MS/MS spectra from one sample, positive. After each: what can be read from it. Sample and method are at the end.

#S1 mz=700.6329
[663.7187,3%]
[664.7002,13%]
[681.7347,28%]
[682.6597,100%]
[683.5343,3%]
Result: The ion is C42H84NO6+. The selected precursor is its M+2 isotope peak. It comes off at 1417 s.

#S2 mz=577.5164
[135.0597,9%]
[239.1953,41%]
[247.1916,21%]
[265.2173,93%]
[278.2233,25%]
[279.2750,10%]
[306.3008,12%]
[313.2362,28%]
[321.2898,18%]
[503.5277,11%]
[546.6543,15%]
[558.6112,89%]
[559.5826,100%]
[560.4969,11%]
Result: The ion is C37H69O4+. This scan alone may not settle the call. It comes off at 1417 s.

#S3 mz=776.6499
[184.0002,100%] [C3H7NO6P+]
[740.7892,3%]
[757.7019,6%]
[758.7076,24%]
[759.6694,3%]
Result: A weak lead: PC O-36:0, C44H90NO7P, [M+H]+. (p = 0.59). It comes off at 1419 s.

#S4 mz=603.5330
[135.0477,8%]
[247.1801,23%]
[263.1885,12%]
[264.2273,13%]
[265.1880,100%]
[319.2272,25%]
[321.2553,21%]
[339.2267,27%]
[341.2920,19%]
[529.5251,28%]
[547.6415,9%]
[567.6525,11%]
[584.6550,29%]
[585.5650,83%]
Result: Best ion formula, uncertain: C39H71O4+. It comes off at 1419 s.

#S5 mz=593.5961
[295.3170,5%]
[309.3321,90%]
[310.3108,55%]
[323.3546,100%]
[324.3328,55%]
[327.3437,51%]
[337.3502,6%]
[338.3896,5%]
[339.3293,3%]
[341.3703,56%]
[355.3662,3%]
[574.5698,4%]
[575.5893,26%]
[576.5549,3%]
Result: Best ion formula, uncertain: C38H77N2O2+. It comes off at 1421 s.

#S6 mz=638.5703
[262.2520,21%] [C18H32N+]
[264.2682,14%] [C18H34N+]
[267.2672,24%] [C18H35O+]
[280.2624,24%] [C18H34NO+]
[282.2786,19%] [C18H36NO+]
[283.2623,93%] [C18H35O2+]
[298.2731,29%] [C18H36NO2+]
[300.2901,12%] [C18H38NO2+]
[311.2933,93%] [C20H39O2+]
[316.2836,11%] [C18H38NO3+]
[323.3300,32%] [C22H43O+]
[602.5844,13%]
[620.5949,100%]
[638.5776,60%]
Result: Best ion formula, uncertain: C39H76NO5+. (p = 0.80). It comes off at 1421 s.

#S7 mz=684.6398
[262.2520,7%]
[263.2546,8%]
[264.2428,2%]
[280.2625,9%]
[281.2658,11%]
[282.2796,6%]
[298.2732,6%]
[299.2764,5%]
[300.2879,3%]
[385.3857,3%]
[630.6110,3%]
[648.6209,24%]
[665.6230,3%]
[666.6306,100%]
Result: Best ion formula, uncertain: C42H84NO5+. The selected precursor is its M+2 isotope peak. It comes off at 1421 s.

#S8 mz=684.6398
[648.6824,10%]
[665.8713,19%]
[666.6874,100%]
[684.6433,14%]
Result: Reads as inorganic or metal-containing ion. This scan alone may not settle the call. (p = 0.78). It comes off at 1421 s.

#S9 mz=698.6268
[95.0849,13%] [C7H11+]
[109.1007,9%] [C8H13+]
[245.2256,20%] [C18H29+]
[250.2523,12%] [C17H32N+]
[262.2520,93%] [C18H32N+]
[263.2361,23%] [C18H31O+]
[280.2624,100%] [C18H34NO+]
[298.2730,46%] [C18H36NO2+]
[316.2836,10%] [C18H38NO3+]
[338.2681,11%] [C20H36NO3+]
[364.3565,9%] [C24H46NO+]
[644.5950,31%] [C42H78NO3+ (3 H2O lost)]
[662.6058,64%] [C42H80NO4+ (2 H2O lost)]
[680.6161,95%] [C42H82NO5+ (H2O lost)]
Result: Likely formula C42H83NO6 ([M+H]+, ion C42H84NO6+). Class: Sphingolipids. (p = 0.99). It comes off at 1422 s.

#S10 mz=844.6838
[523.2566,7%]
[539.3146,3%]
[567.3716,15%]
[682.6686,100%] [C43H88NO4+ (C5H6O6 lost)]
[826.7568,17%]
[827.6099,19%]
Result: A weak lead: HexCer 42:1;O4, C48H93NO10, [M+H]+. (p = 0.69). It comes off at 1423 s.

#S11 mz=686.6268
[95.0849,6%] [C7H11+]
[109.1006,5%] [C8H13+]
[252.2680,16%] [C17H34N+]
[264.2677,46%] [C18H34N+]
[265.2516,20%] [C18H33O+]
[268.2627,8%] [C17H34NO+]
[282.2784,100%] [C18H36NO+]
[300.2888,35%] [C18H38NO2+]
[318.2992,5%] [C18H40NO3+]
[340.2838,7%] [C20H38NO3+]
[614.5847,5%] [C41H76NO2+ (H8O4 lost)]
[632.5956,26%] [C41H78NO3+ (3 H2O lost)]
[650.6065,44%] [C41H80NO4+ (2 H2O lost)]
[668.6169,57%] [C41H82NO5+ (H2O lost)]
Result: A weak lead: Cer 41:0;O5, C41H83NO6, [M+H]+. (p = 0.78). It comes off at 1423 s.

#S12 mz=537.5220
[93.0541,15%] [C3H9O3+]
[95.0849,24%] [C7H11+]
[97.1006,100%] [C7H13+]
[109.1006,33%] [C8H13+]
[111.1162,54%] [C8H15+]
[123.1165,22%] [C9H15+]
[125.1322,11%] [C9H17+]
[135.1164,10%] [C10H15+]
[137.1318,10%] [C10H17+]
[139.9234,6%]
[151.1469,7%] [C11H19+]
[279.2651,7%]
[283.8697,6%]
[477.4530,6%]
Result: Likely formula C35H68O3 ([M+H]+, ion C35H69O3+). (p = 0.81). It comes off at 1424 s.

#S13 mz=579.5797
[95.0849,3%]
[97.1006,2%]
[109.1008,3%]
[282.2784,6%] [C18H36NO+]
[295.3099,23%] [C19H39N2+]
[296.2938,99%] [C19H38NO+]
[309.3255,23%] [C20H41N2+]
[310.3096,100%] [C20H40NO+]
[313.3202,33%] [C19H41N2O+]
[324.3253,5%] [C21H42NO+]
[327.3358,32%] [C20H43N2O+]
Result: Likely N-[2-(heptadecanoylamino)ethyl]octadecanamide, CCCCCCCCCCCCCCCCCC(=O)NCCNC(=O)CCCCCCCCCCCCCCCC or a close isomer (C37H74N2O2, [M+H]+). Class: Fatty Acyls. (p = 0.74). It comes off at 1426 s.
Possible structures for C37H74N2O2 [M+H]+ (probability): N-[2-(heptadecanoylamino)ethyl]octadecanamide, CCCCCCCCCCCCCCCCCC(=O)NCCNC(=O)CCCCCCCCCCCCCCCC 74% | none of these 26%

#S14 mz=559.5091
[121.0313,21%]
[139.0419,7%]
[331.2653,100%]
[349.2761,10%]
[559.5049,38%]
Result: Ranked ion formulas (unconfirmed): C34H71O3S+ 0.42. It comes off at 1427 s.

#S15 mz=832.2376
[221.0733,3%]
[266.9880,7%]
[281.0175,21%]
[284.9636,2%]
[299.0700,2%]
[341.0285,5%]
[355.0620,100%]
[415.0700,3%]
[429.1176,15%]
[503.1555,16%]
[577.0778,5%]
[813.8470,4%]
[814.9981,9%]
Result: Reads as siloxane background ion. This scan alone may not settle the call. (p = 0.93). It comes off at 1428 s.

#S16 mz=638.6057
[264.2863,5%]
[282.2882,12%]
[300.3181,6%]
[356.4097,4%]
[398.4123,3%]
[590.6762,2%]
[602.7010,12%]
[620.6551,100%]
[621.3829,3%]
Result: Best ion formula, uncertain: C40H80NO4+. Some main peaks are unassigned, so the spectrum may be mixed. It comes off at 1430 s.

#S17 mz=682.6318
[95.0849,4%]
[109.1008,3%]
[252.2678,10%] [C17H34N+]
[264.2677,42%] [C18H34N+]
[265.2517,19%] [C18H33O+]
[270.2785,3%]
[282.2783,100%] [C18H36NO+]
[300.2886,46%] [C18H38NO2+]
[318.2993,6%] [C18H40NO3+]
[406.3658,2%]
[424.3768,6%] [C26H50NO3+]
[628.6004,8%] [C42H78NO2+ (3 H2O lost)]
[646.6116,34%] [C42H80NO3+ (2 H2O lost)]
[664.6218,82%] [C42H82NO4+ (H2O lost)]
Result: A weak lead: Cer 42:1;O4, C42H83NO5, [M+H]+. (p = 0.55). It comes off at 1431 s.

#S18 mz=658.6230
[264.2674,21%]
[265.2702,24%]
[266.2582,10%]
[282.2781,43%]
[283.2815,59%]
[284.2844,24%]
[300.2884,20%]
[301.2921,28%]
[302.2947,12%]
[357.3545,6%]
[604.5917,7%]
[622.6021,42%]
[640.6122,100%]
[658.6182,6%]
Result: The ion is C40H82NO5+. The selected precursor is its M+2 isotope peak. It comes off at 1432 s.

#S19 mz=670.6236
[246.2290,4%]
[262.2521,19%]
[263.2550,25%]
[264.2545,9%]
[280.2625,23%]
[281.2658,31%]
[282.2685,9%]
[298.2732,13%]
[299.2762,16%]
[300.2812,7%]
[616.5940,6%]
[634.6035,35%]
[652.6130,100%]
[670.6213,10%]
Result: The ion is C41H82NO5+. The selected precursor is its M+2 isotope peak. It comes off at 1433 s.

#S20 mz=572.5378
[121.0643,100%] [C8H9O+]
[138.0910,64%] [C8H12NO+]
[572.5348,62%] [C38H70NO2+ precursor]
Result: Likely N-[2-(4-hydroxyphenyl)ethyl]triacontanamide, CCCCCCCCCCCCCCCCCCCCCCCCCCCCCC(=O)NCCc1ccc(O)cc1 or a close isomer (C38H69NO2, [M+H]+). Class: Phenols. (p = 0.85). It comes off at 1434 s.
Possible structures for C38H69NO2 [M+H]+ (probability): N-[2-(4-hydroxyphenyl)ethyl]triacontanamide, CCCCCCCCCCCCCCCCCCCCCCCCCCCCCC(=O)NCCc1ccc(O)cc1 21% | none of these 79%

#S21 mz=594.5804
[239.2044,3%]
[267.2297,8%] [C17H31O2+]
[295.2798,11%]
[310.2807,5%]
[312.2871,7%]
[323.2945,5%] [C21H39O2+]
[324.3592,4%]
[328.2342,4%]
[532.1169,3%]
[533.3088,4%]
[534.2703,13%]
[562.2802,9%]
[576.5696,100%] [C38H74NO2+ (H2O lost)]
[577.5334,7%]
Result: Best ion formula, uncertain: C38H76NO3+. Class: Sphingolipids. (p = 0.90). It comes off at 1436 s.

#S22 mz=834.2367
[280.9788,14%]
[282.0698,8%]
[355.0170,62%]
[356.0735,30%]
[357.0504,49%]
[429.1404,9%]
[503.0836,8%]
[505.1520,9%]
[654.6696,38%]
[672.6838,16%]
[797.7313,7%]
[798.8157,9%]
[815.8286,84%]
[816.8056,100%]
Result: Reads as siloxane background ion. This scan alone may not settle the call. (p = 0.93). It comes off at 1438 s.

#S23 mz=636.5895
[245.2265,1%] [C18H29+]
[262.2508,2%] [C18H32N+]
[263.2362,9%] [C18H31O+]
[278.2462,1%] [C18H32NO+]
[280.2625,17%] [C18H34NO+]
[281.2455,1%] [C18H33O2+]
[298.2733,7%] [C18H36NO2+]
[356.3516,4%] [C22H46NO2+]
[380.3549,1%]
[526.3889,1%]
[590.5867,1%] [C39H76NO2+ (CH2O2 lost)]
[600.5775,1%]
[618.5786,15%] [C40H76NO3+ (H2O lost)]
[636.5891,100%] [C40H78NO4+ precursor]
Result: Probably Cer 40:2;O3, C40H77NO4, as [M+H]+. (p = 0.81). It comes off at 1438 s.

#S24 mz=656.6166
[252.2679,10%] [C17H34N+]
[264.2677,42%] [C18H34N+]
[265.2516,18%] [C18H33O+]
[270.2781,3%]
[282.2783,100%] [C18H36NO+]
[300.2886,46%] [C18H38NO2+]
[318.2992,7%] [C18H40NO3+]
[338.3406,2%]
[356.3510,9%] [C22H46NO2+]
[398.3625,2%]
[590.5865,2%]
[602.5855,6%] [C40H76NO2+ (3 H2O lost)]
[620.5959,36%] [C40H78NO3+ (2 H2O lost)]
[638.6058,86%] [C40H80NO4+ (H2O lost)]
Result: A weak lead: Cer 40:0;O4, C40H81NO5, [M+H]+. (p = 0.55). It comes off at 1439 s.

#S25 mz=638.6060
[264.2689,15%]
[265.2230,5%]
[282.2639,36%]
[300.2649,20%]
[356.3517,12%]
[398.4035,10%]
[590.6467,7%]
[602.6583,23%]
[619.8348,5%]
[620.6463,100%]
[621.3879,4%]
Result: Best ion formula, uncertain: C40H80NO4+. Some main peaks are unassigned, so the spectrum may be mixed. It comes off at 1440 s.

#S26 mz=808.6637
[262.1892,5%]
[616.6378,6%] [C42H82NO+ (C6H8O7 lost)]
[628.6381,100%] [C43H82NO+ (C5H8O7 lost)]
[629.3035,3%]
[630.6456,15%]
[646.5994,29%] [C46H78O+•]
[772.8321,2%]
[790.7441,31%]
Result: A weak lead: HexCer 42:2;O3, C48H91NO9, [M+H-H2O]+. (p = 0.58). It comes off at 1440 s.

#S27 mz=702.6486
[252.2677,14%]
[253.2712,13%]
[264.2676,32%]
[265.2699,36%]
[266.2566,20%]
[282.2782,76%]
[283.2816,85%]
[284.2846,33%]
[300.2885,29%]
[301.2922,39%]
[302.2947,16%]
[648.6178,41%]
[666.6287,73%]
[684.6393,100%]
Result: The ion is C42H86NO6+. The selected precursor is its M+2 isotope peak. It comes off at 1442 s.

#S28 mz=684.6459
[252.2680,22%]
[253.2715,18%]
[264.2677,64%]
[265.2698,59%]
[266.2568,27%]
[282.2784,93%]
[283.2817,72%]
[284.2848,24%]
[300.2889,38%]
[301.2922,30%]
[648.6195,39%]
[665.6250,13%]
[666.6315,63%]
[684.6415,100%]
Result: Unknown. It comes off at 1447 s.

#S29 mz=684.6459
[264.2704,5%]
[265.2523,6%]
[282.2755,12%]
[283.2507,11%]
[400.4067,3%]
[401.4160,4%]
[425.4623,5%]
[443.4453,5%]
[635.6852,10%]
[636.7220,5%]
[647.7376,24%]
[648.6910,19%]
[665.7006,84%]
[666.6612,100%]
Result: Best ion formula, uncertain: C42H86NO5+. Some main peaks are unassigned, so the spectrum may be mixed. It comes off at 1447 s.

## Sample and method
Source given for the study: soil microbial community
Instrument: LTQ Orbitrap Velos Pro
Study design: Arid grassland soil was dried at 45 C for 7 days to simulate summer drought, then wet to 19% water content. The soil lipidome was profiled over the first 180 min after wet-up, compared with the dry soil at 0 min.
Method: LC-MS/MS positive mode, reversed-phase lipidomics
Treatment: dry soil, no rewetting
Time: 0 min after wet-up
Material: arid grassland soil
Data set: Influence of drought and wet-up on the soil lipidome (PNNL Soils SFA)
Tags: soil lipidomics, drought, wet-up
MassIVE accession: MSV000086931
